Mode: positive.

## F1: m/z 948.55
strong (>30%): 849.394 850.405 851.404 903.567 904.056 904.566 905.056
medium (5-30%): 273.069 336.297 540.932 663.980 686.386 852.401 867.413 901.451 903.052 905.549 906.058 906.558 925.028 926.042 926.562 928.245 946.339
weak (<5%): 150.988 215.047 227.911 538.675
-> Not annotated. tR 11.3 min.

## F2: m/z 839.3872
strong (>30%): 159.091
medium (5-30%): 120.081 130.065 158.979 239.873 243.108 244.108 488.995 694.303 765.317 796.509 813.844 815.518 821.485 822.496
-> Low-mass fragments fit 130.065 C9H8N+, 120.081 C8H10N+. tR 11.5 min.

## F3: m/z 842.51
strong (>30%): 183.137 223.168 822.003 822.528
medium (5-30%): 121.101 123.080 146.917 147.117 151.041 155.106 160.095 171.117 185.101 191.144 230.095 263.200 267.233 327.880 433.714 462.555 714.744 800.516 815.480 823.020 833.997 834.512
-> Low-mass fragments fit 171.117 C13H15+, 147.117 C11H15+. tR 12.5 min.

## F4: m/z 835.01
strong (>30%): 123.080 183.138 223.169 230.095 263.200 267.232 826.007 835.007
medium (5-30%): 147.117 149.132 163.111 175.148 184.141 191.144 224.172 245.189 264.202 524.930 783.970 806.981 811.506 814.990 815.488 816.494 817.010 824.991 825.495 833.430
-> Low-mass fragments fit 149.132 C11H17+. tR 12.6 min.

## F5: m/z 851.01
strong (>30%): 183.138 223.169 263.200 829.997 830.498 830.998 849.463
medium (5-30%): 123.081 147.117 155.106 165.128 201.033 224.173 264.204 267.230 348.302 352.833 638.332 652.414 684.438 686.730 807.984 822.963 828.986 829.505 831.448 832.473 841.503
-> Low-mass fragments fit 147.117 C11H15+. tR 12.8 min.

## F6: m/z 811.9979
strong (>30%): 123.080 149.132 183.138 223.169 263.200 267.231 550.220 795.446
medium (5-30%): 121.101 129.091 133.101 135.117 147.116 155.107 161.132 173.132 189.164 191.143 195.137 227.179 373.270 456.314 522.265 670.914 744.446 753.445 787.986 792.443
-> Low-mass fragments fit 149.132 C11H17+, 135.117 C10H15+, 121.101 C9H13+. tR 12.8 min.

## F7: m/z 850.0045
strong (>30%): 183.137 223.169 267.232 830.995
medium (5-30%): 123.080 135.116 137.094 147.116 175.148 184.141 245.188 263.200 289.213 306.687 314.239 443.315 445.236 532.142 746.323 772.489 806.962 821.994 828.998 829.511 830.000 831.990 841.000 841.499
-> No annotation. tR 12.9 min.

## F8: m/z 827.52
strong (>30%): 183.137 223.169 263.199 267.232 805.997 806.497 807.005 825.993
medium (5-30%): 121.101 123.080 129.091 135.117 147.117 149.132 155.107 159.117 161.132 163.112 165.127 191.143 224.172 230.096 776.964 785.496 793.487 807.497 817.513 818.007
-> Low-mass fragments fit 159.117 C12H15+, 121.101 C9H13+. tR 13.4 min.

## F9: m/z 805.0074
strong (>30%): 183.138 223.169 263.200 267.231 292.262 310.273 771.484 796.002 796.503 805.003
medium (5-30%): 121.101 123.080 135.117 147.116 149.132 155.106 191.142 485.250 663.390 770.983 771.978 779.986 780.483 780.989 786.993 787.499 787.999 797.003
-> Low-mass fragments fit 149.132 C11H17+, 121.101 C9H13+. tR 13.5 min.

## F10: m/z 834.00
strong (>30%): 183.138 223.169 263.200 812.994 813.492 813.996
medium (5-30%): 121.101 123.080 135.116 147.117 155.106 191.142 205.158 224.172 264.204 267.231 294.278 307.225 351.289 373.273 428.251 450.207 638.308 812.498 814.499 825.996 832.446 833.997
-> Low-mass fragments fit 121.101 C9H13+. tR 13.9 min.

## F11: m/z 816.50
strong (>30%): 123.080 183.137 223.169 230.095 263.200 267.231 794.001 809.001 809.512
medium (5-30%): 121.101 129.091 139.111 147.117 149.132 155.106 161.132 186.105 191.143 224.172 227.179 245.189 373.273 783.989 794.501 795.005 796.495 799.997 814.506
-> Low-mass fragments fit 121.101 C9H13+. tR 14.1 min.

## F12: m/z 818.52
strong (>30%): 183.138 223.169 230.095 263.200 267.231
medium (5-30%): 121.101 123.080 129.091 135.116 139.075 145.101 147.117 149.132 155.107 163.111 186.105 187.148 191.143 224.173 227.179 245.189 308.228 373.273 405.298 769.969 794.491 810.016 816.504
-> Low-mass fragments fit 121.101 C9H13+. tR 14.3 min.

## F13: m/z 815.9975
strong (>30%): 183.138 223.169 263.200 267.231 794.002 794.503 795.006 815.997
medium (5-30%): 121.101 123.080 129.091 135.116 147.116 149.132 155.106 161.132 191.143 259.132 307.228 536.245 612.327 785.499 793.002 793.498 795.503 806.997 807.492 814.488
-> Low-mass fragments fit 149.132 C11H17+, 121.101 C9H13+. tR 14.6 min.

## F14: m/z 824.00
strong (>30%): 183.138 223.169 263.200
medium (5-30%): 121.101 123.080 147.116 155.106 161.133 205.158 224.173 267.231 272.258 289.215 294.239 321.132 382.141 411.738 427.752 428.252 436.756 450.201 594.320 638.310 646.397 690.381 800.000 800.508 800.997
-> Low-mass fragments fit 161.133 C12H17+, 121.101 C9H13+. tR 14.7 min.

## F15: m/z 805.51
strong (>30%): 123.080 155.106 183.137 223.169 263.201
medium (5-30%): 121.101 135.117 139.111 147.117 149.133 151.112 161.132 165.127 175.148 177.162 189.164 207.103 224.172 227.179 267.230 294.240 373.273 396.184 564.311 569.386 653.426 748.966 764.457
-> Low-mass fragments fit 149.133 C11H17+, 121.101 C9H13+. tR 14.7 min.

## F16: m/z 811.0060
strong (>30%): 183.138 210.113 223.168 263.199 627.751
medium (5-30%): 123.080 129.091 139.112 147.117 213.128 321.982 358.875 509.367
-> Low-mass fragments fit 147.117 C11H15+, 139.112 C9H15O+, 129.091 C7H13O2+. tR 15.1 min.

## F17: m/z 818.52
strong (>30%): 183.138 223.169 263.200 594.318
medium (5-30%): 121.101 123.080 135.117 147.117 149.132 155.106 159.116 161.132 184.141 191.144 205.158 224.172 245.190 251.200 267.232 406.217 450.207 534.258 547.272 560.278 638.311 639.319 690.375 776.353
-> Low-mass fragments fit 135.117 C10H15+, 121.101 C9H13+. tR 15.5 min.

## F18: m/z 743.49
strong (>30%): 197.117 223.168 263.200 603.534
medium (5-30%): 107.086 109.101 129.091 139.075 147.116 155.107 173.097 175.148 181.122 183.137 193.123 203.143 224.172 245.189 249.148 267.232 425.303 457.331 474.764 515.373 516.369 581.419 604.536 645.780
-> Low-mass fragments fit 129.091 C7H13O2+, 109.101 C8H13+, 107.086 C8H11+. tR 16.1 min.

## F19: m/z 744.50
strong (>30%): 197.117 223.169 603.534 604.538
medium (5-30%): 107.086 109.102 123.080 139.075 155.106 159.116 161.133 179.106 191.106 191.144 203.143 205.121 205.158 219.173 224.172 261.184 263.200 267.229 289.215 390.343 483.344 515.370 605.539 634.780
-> Low-mass fragments fit 161.133 C12H17+, 109.102 C8H13+, 107.086 C8H11+. tR 16.1 min.

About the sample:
Organism or sample type: Theonella swinhoei
MS platform: Q Exactive
Preparation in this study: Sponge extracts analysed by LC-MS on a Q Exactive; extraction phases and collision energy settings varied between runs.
Project: Theonella swinhoei (white chemotype)
MassIVE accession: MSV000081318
